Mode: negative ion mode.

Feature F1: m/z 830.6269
[mass=89.0248; intensity=3 | mass=101.0247; intensity=4 | mass=119.0348; intensity=3 | mass=173.0456; intensity=2 | mass=279.2329; intensity=100; id=C18H31O2- | mass=280.2376; intensity=5 | mass=476.3514; intensity=4 | mass=494.3635; intensity=9 | mass=590.5493; intensity=6 | mass=608.5638; intensity=3 | mass=756.5909; intensity=28; id=C43H83NO7P- (loss of C3H6O2) | mass=757.5923; intensity=4 | mass=770.6135; intensity=6]
Interpretation: Tentatively the lipid PC O-36:2 (C44H86NO7P, [M+CH3COO]-). tR 15.2 min. CE 30.

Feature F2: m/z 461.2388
[mass=59.0138; intensity=100; id=C2H3O2- | mass=73.0965; intensity=15 | mass=87.0086; intensity=18; id=C3H3O3- | mass=113.0606; intensity=36; id=C6H9O2- | mass=162.1295; intensity=18 | mass=189.8071; intensity=15 | mass=240.8090; intensity=19 | mass=327.9769; intensity=16]
Interpretation: Best ion formula, uncertain: C22H37O10-. The spectrum may be mixed. tR 15.2 min. CE 30.

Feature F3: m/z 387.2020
[mass=51.7348; intensity=19 | mass=59.0138; intensity=100; id=C2H3O2- | mass=143.0724; intensity=25 | mass=304.6115; intensity=20 | mass=387.2020; intensity=49; id=C19H31O8- (precursor)]
Interpretation: Best ion formula, uncertain: C19H31O8-. tR 15.2 min. CE 30.

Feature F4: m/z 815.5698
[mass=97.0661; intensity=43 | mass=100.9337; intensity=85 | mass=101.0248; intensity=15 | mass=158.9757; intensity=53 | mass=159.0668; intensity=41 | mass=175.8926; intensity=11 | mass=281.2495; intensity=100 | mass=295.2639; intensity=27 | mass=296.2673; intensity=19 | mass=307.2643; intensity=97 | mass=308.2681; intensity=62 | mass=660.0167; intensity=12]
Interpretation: No formula scored well. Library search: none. The spectrum may be mixed. tR 15.2 min. CE 30.

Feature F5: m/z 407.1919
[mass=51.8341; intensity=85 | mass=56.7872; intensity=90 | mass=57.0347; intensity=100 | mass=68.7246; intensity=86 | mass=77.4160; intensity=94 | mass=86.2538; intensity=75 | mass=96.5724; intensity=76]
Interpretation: Composition C18H31O10-; not identified further. This ion alone may not settle the call. Some main peaks are unassigned, so the spectrum may be mixed. tR 15.2 min. CE 30.

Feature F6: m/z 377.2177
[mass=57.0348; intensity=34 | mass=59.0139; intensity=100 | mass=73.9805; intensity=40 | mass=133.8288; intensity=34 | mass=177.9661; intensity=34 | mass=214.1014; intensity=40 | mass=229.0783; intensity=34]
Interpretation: Composition C18H33O8-; not identified further. This scan alone may not settle the call. Some main peaks are unassigned, so the spectrum may be mixed. The spectrum may be mixed. tR 15.2 min. CE 30.

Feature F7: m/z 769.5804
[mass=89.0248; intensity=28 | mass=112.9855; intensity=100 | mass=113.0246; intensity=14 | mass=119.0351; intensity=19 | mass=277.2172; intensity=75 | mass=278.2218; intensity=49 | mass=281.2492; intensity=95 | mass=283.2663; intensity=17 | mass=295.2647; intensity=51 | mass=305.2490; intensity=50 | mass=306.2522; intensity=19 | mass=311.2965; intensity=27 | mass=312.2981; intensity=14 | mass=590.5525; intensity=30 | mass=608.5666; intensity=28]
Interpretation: No formula scored well. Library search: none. The spectrum may be mixed. tR 15.2 min. CE 30.

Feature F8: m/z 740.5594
[mass=140.0125; intensity=3 | mass=196.0386; intensity=2 | mass=279.2327; intensity=29; id=C18H31O2- | mass=280.2363; intensity=29 | mass=281.2482; intensity=100; id=C18H33O2- | mass=282.2521; intensity=6 | mass=478.2880; intensity=5 | mass=479.3359; intensity=3]
Interpretation: Best ion formula, uncertain: C42H79NO7P-. tR 15.3 min. CE 30.

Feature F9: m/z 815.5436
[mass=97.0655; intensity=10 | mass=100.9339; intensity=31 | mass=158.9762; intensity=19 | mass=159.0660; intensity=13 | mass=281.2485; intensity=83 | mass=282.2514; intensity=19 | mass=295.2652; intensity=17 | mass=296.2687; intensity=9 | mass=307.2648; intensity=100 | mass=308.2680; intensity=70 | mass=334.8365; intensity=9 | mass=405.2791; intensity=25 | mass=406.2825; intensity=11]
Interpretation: No formula scored well. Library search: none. The spectrum may be mixed. tR 15.3 min. CE 30.

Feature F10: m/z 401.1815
[mass=59.0138; intensity=100; id=C2H3O2- | mass=83.2892; intensity=21 | mass=193.9029; intensity=20]
Interpretation: Composition C19H29O9-; not identified further. This scan alone may not settle the call. The spectrum may be mixed. tR 15.3 min. CE 30.

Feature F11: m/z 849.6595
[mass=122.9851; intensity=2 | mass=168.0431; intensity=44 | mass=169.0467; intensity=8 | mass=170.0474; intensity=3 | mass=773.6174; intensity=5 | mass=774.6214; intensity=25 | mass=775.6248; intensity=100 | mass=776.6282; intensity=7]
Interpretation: Best ion formula, uncertain: C46H92N2O9P-. The selected precursor is its M+2 isotope peak. tR 15.3 min. CE 30.

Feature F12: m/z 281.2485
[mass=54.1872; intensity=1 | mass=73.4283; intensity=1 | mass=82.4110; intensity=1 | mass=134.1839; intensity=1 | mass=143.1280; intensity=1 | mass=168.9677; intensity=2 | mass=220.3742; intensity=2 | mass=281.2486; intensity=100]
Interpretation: Best ion formula, uncertain: C18H33O2-. May be an in-source fragment. tR 15.3 min. CE 30.

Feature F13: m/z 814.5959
[mass=100.9343; intensity=3 | mass=177.0861; intensity=3 | mass=178.7995; intensity=3 | mass=281.2483; intensity=49; id=C18H33O2- | mass=295.2655; intensity=8 | mass=296.2681; intensity=4 | mass=307.2645; intensity=100; id=C20H35O2- | mass=308.2708; intensity=6 | mass=405.2759; intensity=37 | mass=524.3256; intensity=4 | mass=814.5969; intensity=52; id=C45H85NO9P- (precursor)]
Interpretation: Ion C45H85NO9P-, likely [M-H]- of C45H86NO9P; structure open. Likely class: Glycerophospholipids. tR 15.3 min. CE 30.

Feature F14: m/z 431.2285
[mass=51.0012; intensity=38 | mass=59.0138; intensity=100; id=C2H3O2- | mass=87.0086; intensity=81; id=C3H3O3- | mass=124.8393; intensity=36 | mass=143.0711; intensity=64; id=C7H11O3- | mass=161.8157; intensity=30]
Interpretation: Best ion formula, uncertain: C21H35O9-. tR 15.3 min. CE 30.

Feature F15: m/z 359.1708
[mass=59.0138; intensity=100; id=C2H3O2- | mass=113.9772; intensity=13]
Interpretation: Composition C17H27O8-; not identified further. This scan alone may not settle the call. tR 15.3 min. CE 30.

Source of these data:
Organism: Caenorhabditis elegans
Mass spectrometer: Thermo Orbitrap ID-X Tribrid
Sample metadata: material: whole worms (day 1 adults); genotype: wild type; method: negative mode lipidomics, C18; medium: NGM plates with OP50, 51 mM NaCl; time: day 1 adult; chromatography: Reversed phase; Thermo Accucore Vanquish C18+ UHPLC (100 x 2.1mm, 1.5um)
Title: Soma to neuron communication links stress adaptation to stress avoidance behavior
